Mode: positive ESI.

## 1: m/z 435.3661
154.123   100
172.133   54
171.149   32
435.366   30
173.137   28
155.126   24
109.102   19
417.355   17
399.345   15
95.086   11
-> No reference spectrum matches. Formula: undetermined. Fragments with one fitting formula: 109.102 C8H13+, 95.086 C7H11+. Retention time: 11.1 min.

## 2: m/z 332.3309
332.331   100 = C23H42N+ (precursor)
91.055   39 = C7H7+
240.268   25 = C16H34N+ loss of C7H8
-> [M]+ of C23H42N: Benzyl-dimethyl-tetradecylammonium, CCCCCCCCCCCCCC[N+](C)(C)Cc1ccccc1, or an isomer much like it. Retention time: 11.2 min.
Possible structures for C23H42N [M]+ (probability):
- 97% Benzyl-dimethyl-tetradecylammonium, CCCCCCCCCCCCCC[N+](C)(C)Cc1ccccc1
- 3% none of these

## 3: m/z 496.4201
89.060   100
133.086   54
239.149   14 = C10H23O6+
283.176   13 = C12H27O7+
85.102   11 = C6H13+
177.112   11
479.395   10 = C26H55O7+ loss of NH3
83.086   8 = C6H11+
97.102   6 = C7H13+
109.102   6 = C8H13+
-> Tentatively 3,6,9,12,15,18-Hexaoxadotriacontan-1-ol, CCCCCCCCCCCCCCOCCOCCOCCOCCOCCOCCO or a related isomer (C26H54O7, [M+NH4]+). Retention time: 11.2 min.
Possible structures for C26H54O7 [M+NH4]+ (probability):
- 57% 3,6,9,12,15,18-Hexaoxadotriacontan-1-ol, CCCCCCCCCCCCCCOCCOCCOCCOCCOCCOCCO
- 43% none of these

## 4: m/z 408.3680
89.060   100
195.123   47 = C8H19O5+
133.086   38
85.102   23 = C6H13+
391.341   22
408.366   17 = C22H50NO5+ (precursor)
126.092   14
144.102   12
81.071   8 = C6H9+
107.071   7 = C4H11O3+
-> Tentatively 2-[2-[2-(2-tetradecoxyethoxy)ethoxy]ethoxy]ethanol, CCCCCCCCCCCCCCOCCOCCOCCOCCO or a related isomer (C22H46O5, [M+NH4]+). Retention time: 11.2 min.
Possible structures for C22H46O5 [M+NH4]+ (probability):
- 67% 2-[2-[2-(2-tetradecoxyethoxy)ethoxy]ethoxy]ethanol, CCCCCCCCCCCCCCOCCOCCOCCOCCO
- 33% none of these

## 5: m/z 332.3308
332.331   100 = C23H42N+ (precursor)
91.055   45 = C7H7+
240.268   25 = C16H34N+ loss of C7H8
-> [M]+ of C23H42N: Benzyl-dimethyl-tetradecylammonium, CCCCCCCCCCCCCC[N+](C)(C)Cc1ccccc1, or an isomer much like it. Retention time: 11.3 min.
Possible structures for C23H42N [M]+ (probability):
- 97% Benzyl-dimethyl-tetradecylammonium, CCCCCCCCCCCCCC[N+](C)(C)Cc1ccccc1
- 3% none of these

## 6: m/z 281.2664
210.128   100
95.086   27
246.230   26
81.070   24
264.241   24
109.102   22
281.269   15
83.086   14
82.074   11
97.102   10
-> Ion formula probably C18H34NO+. What was isolated is the M+1 isotope of that ion. Retention time: 11.3 min.

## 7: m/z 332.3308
332.331   100 = C23H42N+ (precursor)
91.055   43 = C7H7+
240.269   28 = C16H34N+ loss of C7H8
-> [M]+ of C23H42N: Benzyl-dimethyl-tetradecylammonium, CCCCCCCCCCCCCC[N+](C)(C)Cc1ccccc1, or an isomer much like it. Likely class: Benzene and substituted derivatives. Retention time: 11.3 min.
Possible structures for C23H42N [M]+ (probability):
- 97% Benzyl-dimethyl-tetradecylammonium, CCCCCCCCCCCCCC[N+](C)(C)Cc1ccccc1
- 3% none of these

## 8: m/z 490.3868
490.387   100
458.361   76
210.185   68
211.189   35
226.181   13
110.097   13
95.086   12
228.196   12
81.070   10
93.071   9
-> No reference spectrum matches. Formula: undetermined. Fragments with one fitting formula: 110.097 C7H12N+, 95.086 C7H11+, 93.071 C7H9+, 81.070 C6H9+. Retention time: 11.4 min.

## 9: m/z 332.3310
332.331   100 = C23H42N+ (precursor)
91.055   46 = C7H7+
240.269   26 = C16H34N+ loss of C7H8
154.123   1
172.133   1
-> Tentatively Benzyl-dimethyl-tetradecylammonium, CCCCCCCCCCCCCC[N+](C)(C)Cc1ccccc1 or a related isomer (C23H42N, [M]+). Likely class: Benzene and substituted derivatives. Retention time: 11.4 min.
Possible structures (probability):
- 61% Benzyl-dimethyl-tetradecylammonium, CCCCCCCCCCCCCC[N+](C)(C)Cc1ccccc1 as [M]+
- 3% Piptamine(antibiotic), CCCCCCCCCCCCCCCN(C)Cc1ccccc1 as [M+H]+
- 3% N-benzylhexadecan-1-amine, CCCCCCCCCCCCCCCCNCc1ccccc1 as [M+H]+
- 33% none of these

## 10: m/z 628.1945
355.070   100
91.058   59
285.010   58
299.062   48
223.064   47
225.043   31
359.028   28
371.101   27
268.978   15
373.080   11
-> Likely siloxane background ion. Retention time: 11.4 min.

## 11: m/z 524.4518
239.149   100 = C10H23O6+
89.060   93
133.086   84
233.190   13 = C16H25O+
177.112   11
151.096   6 = C6H15O4+
199.133   5 = C11H19O3+
195.122   4 = C8H19O5+
87.045   3
109.102   3
-> C28H62NO7+; most likely C28H58O7 as [M+NH4]+. No structure assigned. Retention time: 11.5 min.
Possible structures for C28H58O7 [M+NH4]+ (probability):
- 24% CCCCCCCCCCCCCCCCOCCOCCOCCOCCOCCOCCO
- 3% CCCCCCCCCCCCCCCCC(O)COCCOCCOCCOCCOCCO (in silico)
- 73% none of these

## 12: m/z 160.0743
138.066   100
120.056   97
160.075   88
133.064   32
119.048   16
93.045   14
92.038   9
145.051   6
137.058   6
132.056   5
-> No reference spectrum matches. Formula: undetermined. Losses from the precursor: HCN to 133.064. Fragments with one fitting formula: 145.051 C7H5N4+, 120.056 C6H6N3+, 93.045 C5H5N2+. Retention time: 11.5 min.

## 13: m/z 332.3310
332.331   100 = C23H42N+ (precursor)
91.055   48 = C7H7+
240.268   29 = C16H34N+ loss of C7H8
-> [M]+ of C23H42N: Benzyl-dimethyl-tetradecylammonium, CCCCCCCCCCCCCC[N+](C)(C)Cc1ccccc1, or an isomer much like it. Retention time: 11.5 min.
Possible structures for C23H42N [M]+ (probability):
- 97% Benzyl-dimethyl-tetradecylammonium, CCCCCCCCCCCCCC[N+](C)(C)Cc1ccccc1
- 3% none of these

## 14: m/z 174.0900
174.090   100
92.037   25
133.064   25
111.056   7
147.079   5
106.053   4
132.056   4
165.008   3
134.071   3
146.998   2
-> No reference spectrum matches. Formula: undetermined. Losses from the precursor: HCN to 147.079. Fragments with one fitting formula: 134.071 C7H8N3+, 132.056 C7H6N3+. Retention time: 11.6 min.

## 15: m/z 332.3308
332.331   100 = C23H42N+ (precursor)
91.055   49 = C7H7+
240.268   30 = C16H34N+ loss of C7H8
-> [M]+ of C23H42N: Benzyl-dimethyl-tetradecylammonium, CCCCCCCCCCCCCC[N+](C)(C)Cc1ccccc1, or an isomer much like it. Likely class: Benzene and substituted derivatives. Retention time: 11.6 min.
Possible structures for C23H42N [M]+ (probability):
- 97% Benzyl-dimethyl-tetradecylammonium, CCCCCCCCCCCCCC[N+](C)(C)Cc1ccccc1
- 3% none of these

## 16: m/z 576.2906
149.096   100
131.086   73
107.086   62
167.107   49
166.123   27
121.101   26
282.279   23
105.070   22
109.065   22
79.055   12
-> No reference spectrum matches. Formula candidates: C29H42N3O9+ 0.24; C27H47NO10P+ 0.10. Fragments with one fitting formula: 131.086 C10H11+, 121.101 C9H13+, 109.065 C7H9O+, 107.086 C8H11+, 105.070 C8H9+, 79.055 C6H7+. Retention time: 11.7 min.

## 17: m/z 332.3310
332.331   100 = C23H42N+ (precursor)
91.055   43 = C7H7+
240.269   26 = C16H34N+ loss of C7H8
-> [M]+ of C23H42N: Benzyl-dimethyl-tetradecylammonium, CCCCCCCCCCCCCC[N+](C)(C)Cc1ccccc1, or an isomer much like it. Likely class: Benzene and substituted derivatives. Retention time: 11.7 min.
Possible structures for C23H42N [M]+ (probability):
- 97% Benzyl-dimethyl-tetradecylammonium, CCCCCCCCCCCCCC[N+](C)(C)Cc1ccccc1
- 3% none of these

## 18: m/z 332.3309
332.331   100 = C23H42N+ (precursor)
91.055   48 = C7H7+
240.269   28 = C16H34N+ loss of C7H8
-> [M]+ of C23H42N: Benzyl-dimethyl-tetradecylammonium, CCCCCCCCCCCCCC[N+](C)(C)Cc1ccccc1, or an isomer much like it. Likely class: Benzene and substituted derivatives. Retention time: 11.8 min.
Possible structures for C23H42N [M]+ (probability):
- 97% Benzyl-dimethyl-tetradecylammonium, CCCCCCCCCCCCCC[N+](C)(C)Cc1ccccc1
- 3% none of these

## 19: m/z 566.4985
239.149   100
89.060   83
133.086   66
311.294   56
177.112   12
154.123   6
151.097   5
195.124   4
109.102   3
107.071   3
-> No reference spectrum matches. Formula: undetermined. Fragments with one fitting formula: 154.123 C9H16NO+, 133.086 C6H13O3+, 89.060 C4H9O2+. Retention time: 11.8 min.

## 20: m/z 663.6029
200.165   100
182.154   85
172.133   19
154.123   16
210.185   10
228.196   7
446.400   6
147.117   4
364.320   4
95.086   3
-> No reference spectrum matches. Formula candidates: C41H79N2O4+ 0.81. If C41H79N2O4+: fragment formulas: 446.400 C29H52NO2+, 228.196 C13H26NO2+, 210.185 C13H24NO+, 200.165 C11H22NO2+, 182.154 C11H20NO+, 172.133 C9H18NO2+, 154.123 C9H16NO+, 147.117 C11H15+. Retention time: 11.8 min.

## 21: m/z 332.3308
332.331   100 = C23H42N+ (precursor)
91.055   47 = C7H7+
240.268   27 = C16H34N+ loss of C7H8
-> [M]+ of C23H42N: Benzyl-dimethyl-tetradecylammonium, CCCCCCCCCCCCCC[N+](C)(C)Cc1ccccc1, or an isomer much like it. Likely class: Benzene and substituted derivatives. Retention time: 11.9 min.
Possible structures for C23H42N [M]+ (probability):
- 97% Benzyl-dimethyl-tetradecylammonium, CCCCCCCCCCCCCC[N+](C)(C)Cc1ccccc1
- 3% none of these

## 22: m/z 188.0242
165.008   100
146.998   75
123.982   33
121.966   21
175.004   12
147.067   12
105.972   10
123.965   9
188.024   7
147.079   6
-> Likely iron adduct ion: FeC5H12N2O2+. This scan alone may not settle the call. Retention time: 12.0 min.

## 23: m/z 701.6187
384.326   100 = C26H42NO+
401.353   76 = C26H45N2O+
665.598   52 = C44H77N2O2+ loss of 2 H2O
131.086   34 = C10H11+
105.070   32 = C8H9+
117.070   28 = C9H9+
355.299   16
145.101   14 = C11H13+
355.071   11
299.062   9
-> Tentatively CCCCCCC(O)CCCCCCCCCCC(=O)NCc1cccc(CNC(=O)CCCCCCCCCCC(O)CCCCCC)c1 or a related isomer (C44H80N2O4, [M+H]+). Retention time: 12.0 min.
Possible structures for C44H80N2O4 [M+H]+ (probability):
- 52% CCCCCCC(O)CCCCCCCCCCC(=O)NCc1cccc(CNC(=O)CCCCCCCCCCC(O)CCCCCC)c1
- 48% none of these

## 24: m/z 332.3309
332.331   100 = C23H42N+ (precursor)
91.055   47 = C7H7+
240.269   28 = C16H34N+ loss of C7H8
-> [M]+ of C23H42N: Benzyl-dimethyl-tetradecylammonium, CCCCCCCCCCCCCC[N+](C)(C)Cc1ccccc1, or an isomer much like it. Retention time: 12.0 min.
Possible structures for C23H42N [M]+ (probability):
- 97% Benzyl-dimethyl-tetradecylammonium, CCCCCCCCCCCCCC[N+](C)(C)Cc1ccccc1
- 3% none of these

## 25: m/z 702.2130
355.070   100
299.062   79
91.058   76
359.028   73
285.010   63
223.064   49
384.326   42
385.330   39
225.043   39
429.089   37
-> Likely siloxane background ion. Retention time: 12.0 min.

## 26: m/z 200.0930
160.074   100 = C8H8N4+•
200.093   88 = C10H10N5+ (precursor)
136.051   58
177.008   53
159.067   51 = C8H7N4+ loss of C2H3N
118.040   37 = C6H4N3+ loss of C4H6N2
133.064   30 = C7H7N3+•
109.040   20
173.082   18 = C9H9N4+ loss of HCN
132.056   16 = C7H6N3+ loss of C3H4N2
-> Composition C10H10N5+; not identified further. This scan alone may not settle the call. Retention time: 12.0 min.

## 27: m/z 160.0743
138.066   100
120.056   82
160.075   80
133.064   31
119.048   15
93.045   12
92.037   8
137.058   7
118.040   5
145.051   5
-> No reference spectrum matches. Formula: undetermined. Losses from the precursor: HCN to 133.064. Fragments with one fitting formula: 120.056 C6H6N3+, 118.040 C6H4N3+, 93.045 C5H5N2+. Retention time: 12.0 min.

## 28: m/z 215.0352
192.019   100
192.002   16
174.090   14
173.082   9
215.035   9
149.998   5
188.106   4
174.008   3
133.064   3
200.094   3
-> Likely iron adduct ion: FeC6H13N3O2+. Retention time: 12.1 min.

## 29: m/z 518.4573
201.164   100 = C15H21+
161.132   93 = C12H17+
199.133   60 = C11H19O3+
219.175   43 = C15H23O+
145.101   42 = C11H13+
159.117   41 = C12H15+
121.101   30 = C9H13+
109.101   29 = C8H13+
95.086   29 = C7H11+
236.200   29
-> Ion formula probably C33H60NO3+. Retention time: 12.1 min.

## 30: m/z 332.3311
332.331   100 = C23H42N+ (precursor)
91.055   46 = C7H7+
240.269   29 = C16H34N+ loss of C7H8
-> [M]+ of C23H42N: Benzyl-dimethyl-tetradecylammonium, CCCCCCCCCCCCCC[N+](C)(C)Cc1ccccc1, or an isomer much like it. Likely class: Benzene and substituted derivatives. Retention time: 12.1 min.
Possible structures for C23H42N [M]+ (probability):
- 97% Benzyl-dimethyl-tetradecylammonium, CCCCCCCCCCCCCC[N+](C)(C)Cc1ccccc1
- 3% none of these

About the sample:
Source given for the study: environmental samples
Acquired on: Q Exactive
Preparation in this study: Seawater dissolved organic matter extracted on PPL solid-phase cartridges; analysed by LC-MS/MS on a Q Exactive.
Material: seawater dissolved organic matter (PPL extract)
Extract: PPL solid phase extraction
Setting: coastal survey (MBHUI)
Study: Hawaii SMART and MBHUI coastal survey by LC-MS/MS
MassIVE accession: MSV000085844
